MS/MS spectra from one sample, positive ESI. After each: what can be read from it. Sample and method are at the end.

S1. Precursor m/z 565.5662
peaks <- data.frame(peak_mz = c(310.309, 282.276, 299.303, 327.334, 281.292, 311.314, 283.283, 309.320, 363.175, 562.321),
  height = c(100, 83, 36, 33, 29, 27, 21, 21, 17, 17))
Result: Fragment formulas: 310.309 C20H40NO+, 282.276 C18H36NO+. Tentative composition C36H73N2O2+. Much of the strong signal is not assigned to this ion. tR 10.4 min.

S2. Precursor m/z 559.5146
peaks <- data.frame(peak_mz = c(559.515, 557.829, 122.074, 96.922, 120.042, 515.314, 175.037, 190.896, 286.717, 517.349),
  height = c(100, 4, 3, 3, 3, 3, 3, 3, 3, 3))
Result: Tentative composition C34H68N2NaO2+. This ion alone may not settle the call. tR 10.5 min.

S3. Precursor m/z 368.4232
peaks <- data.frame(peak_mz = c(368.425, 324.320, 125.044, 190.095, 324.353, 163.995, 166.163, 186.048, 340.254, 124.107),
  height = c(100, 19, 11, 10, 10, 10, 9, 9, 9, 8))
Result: Tentative composition C25H54N+. This scan alone may not settle the call. tR 10.7 min.

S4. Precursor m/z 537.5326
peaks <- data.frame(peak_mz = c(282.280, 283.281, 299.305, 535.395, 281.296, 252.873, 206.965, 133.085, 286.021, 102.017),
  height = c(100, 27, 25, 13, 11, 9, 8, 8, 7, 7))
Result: Ion C34H69N2O2+, likely [M+H]+ of C34H68N2O2; structure open. This scan alone may not settle the call. Confidence 0.76. tR 10.7 min.
Possible structures for C34H68N2O2 [M+H]+ (probability): N-[2-(hexadecanoylamino)ethyl]hexadecanamide, CCCCCCCCCCCCCCCC(=O)NCCNC(=O)CCCCCCCCCCCCCCC, p=15% | not listed, p=85%

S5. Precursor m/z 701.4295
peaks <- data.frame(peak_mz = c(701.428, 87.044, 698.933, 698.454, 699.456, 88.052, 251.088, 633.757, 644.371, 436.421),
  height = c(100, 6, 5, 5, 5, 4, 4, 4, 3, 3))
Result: Tentative composition C40H61O10+. This scan alone may not settle the call. tR 10.9 min.

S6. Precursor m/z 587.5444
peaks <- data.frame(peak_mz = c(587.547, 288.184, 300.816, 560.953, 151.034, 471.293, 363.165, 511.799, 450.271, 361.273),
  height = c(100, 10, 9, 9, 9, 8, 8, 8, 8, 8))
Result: Tentative composition C36H72N2NaO2+. This ion alone may not settle the call. tR 11.0 min.

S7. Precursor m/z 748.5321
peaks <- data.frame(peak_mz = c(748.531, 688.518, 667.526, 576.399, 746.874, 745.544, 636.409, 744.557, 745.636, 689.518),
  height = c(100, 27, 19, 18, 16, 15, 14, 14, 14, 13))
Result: Tentative composition C41H75NNaO9+. This ion alone may not settle the call. tR 11.0 min.

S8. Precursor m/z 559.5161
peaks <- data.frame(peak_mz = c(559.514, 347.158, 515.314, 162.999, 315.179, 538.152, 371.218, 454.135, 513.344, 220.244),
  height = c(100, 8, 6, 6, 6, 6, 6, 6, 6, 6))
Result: Tentative composition C34H68N2NaO2+. This ion alone may not settle the call. tR 11.1 min.

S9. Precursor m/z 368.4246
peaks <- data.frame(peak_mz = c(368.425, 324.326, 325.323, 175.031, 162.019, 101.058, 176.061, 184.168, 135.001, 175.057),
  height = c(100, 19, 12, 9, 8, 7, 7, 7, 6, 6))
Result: Tentative composition C25H54N+. tR 11.6 min.

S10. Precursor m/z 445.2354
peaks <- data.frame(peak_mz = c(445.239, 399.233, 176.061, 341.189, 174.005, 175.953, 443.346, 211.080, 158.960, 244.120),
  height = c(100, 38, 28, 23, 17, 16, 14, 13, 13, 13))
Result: Formula candidates: C21H37N2O6S+ 0.13. tR 12.4 min.

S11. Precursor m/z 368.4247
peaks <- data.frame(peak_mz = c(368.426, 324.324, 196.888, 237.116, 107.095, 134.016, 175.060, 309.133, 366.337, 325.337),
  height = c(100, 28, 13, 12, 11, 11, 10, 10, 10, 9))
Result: Tentative composition C25H54N+. This scan alone may not settle the call. tR 12.8 min.

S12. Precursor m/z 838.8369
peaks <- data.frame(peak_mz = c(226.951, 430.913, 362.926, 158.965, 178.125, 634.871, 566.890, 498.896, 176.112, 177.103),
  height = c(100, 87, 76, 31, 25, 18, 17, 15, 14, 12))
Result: Reads as salt cluster ion (C12H12O24Na13+). This scan alone may not settle the call. Confidence 0.70. tR 13.2 min.

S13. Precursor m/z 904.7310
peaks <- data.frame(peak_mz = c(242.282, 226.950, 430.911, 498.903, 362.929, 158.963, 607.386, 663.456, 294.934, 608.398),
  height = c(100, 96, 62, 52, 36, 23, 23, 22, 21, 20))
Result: Tentative composition C58H98NO6+. This scan alone may not settle the call. Much of the strong signal is not assigned to this ion. tR 13.2 min.

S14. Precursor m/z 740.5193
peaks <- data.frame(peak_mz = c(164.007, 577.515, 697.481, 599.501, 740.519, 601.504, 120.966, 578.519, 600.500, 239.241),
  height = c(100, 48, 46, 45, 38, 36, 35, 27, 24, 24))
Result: Peaks explained: 697.481 C37H71NaO8P+, 600.500 C38H66NO4+, 599.501 C37H68NaO4+, 164.007 C2H8NNaO4P+. Ion C39H76NNaO8P+, likely [M+Na]+ of C39H76NO8P; structure open. tR 13.2 min.

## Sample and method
Species: Pseudomonas aeruginosa
Acquired on: maXis
Preparation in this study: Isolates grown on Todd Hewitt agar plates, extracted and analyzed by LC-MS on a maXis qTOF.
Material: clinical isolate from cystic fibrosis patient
Medium: Todd Hewitt agar
Project: CF Strains Todd Hewitt Agar
